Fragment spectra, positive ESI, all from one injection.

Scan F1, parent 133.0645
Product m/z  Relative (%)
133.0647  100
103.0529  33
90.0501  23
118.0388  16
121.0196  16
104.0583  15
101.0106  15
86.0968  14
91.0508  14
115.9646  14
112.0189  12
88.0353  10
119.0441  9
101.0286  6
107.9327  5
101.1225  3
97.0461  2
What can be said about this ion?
Mass differences fit CH2O to 103.0529. Small ions: 86.0968 C5H12N+. Possible markers: 86.0968 (leucine or isoleucine immonium). tR 7.5 min.

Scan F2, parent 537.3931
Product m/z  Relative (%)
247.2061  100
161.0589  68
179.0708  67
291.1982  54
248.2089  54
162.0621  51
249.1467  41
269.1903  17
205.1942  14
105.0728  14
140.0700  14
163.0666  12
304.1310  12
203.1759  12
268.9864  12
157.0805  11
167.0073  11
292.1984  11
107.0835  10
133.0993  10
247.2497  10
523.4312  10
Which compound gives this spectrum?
Candidate ion formulas, none certain: C27H57N2O6S+ (90% of fragment height). tR 7.5 min.

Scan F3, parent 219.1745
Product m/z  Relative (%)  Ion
133.1006  100  C10H13+ (C5H10O lost)
173.1322  18  C13H17+ (C2H6O lost)
105.0671  13
219.1712  11
134.1048  11
124.9815  11
118.0764  11
174.1302  10
117.0705  9  C9H9+ (C6H14O lost)
137.1339  9
116.9707  9
131.0822  9
132.9685  8
147.1199  7
130.9861  7
153.1362  7
208.1147  7
132.0867  6
177.8023  6
190.9492  4
194.9367  4
134.1633  4
Annotation?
Ion formula probably C15H23O+. tR 7.4 min.

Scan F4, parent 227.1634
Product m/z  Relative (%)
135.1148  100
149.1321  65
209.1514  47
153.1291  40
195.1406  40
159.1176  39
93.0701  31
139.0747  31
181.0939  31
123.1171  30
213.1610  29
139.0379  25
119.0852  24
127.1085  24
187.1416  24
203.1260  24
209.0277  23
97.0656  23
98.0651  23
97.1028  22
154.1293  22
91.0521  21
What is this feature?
Ion formula probably C13H23O3+. Some main peaks are unassigned, so the spectrum may be mixed. tR 7.4 min.

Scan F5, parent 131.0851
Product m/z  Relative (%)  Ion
131.0851  100  C10H11+ (precursor)
91.0537  17  C7H7+ (C3H4 lost)
129.0699  12
105.8935  2
120.0221  2
128.0629  2
116.0606  2
113.9587  2
116.0802  2
115.0522  2
92.0609  1
117.9878  1
112.0125  1
116.9708  1
118.1153  1
100.0100  1
103.9447  1
What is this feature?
Ion formula probably C10H11+. This scan alone may not settle the call. tR 7.6 min.

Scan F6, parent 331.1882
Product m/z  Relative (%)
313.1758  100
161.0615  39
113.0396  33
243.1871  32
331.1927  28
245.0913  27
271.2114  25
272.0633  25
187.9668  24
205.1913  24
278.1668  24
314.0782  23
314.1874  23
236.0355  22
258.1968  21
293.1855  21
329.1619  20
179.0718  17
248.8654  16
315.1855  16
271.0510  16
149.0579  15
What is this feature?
Ion formula probably C18H28NaO4+. tR 7.5 min.

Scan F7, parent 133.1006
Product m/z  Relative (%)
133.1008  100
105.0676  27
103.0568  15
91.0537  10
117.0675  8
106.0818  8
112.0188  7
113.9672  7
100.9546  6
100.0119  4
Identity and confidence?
Ion formula probably C10H13+. tR 7.4 min.

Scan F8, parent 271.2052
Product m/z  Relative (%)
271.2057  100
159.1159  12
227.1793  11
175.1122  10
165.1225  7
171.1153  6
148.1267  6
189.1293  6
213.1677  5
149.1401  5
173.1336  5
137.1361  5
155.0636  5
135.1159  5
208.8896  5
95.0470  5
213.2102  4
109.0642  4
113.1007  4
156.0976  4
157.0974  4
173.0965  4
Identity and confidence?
Ion formula probably C19H27O+. tR 7.5 min.

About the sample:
Species named by the depositors: Homo sapiens
Acquired on: maXis
Method: UPLC-Q-TOF maXis positive mode
Material: personal beauty product
Dataset: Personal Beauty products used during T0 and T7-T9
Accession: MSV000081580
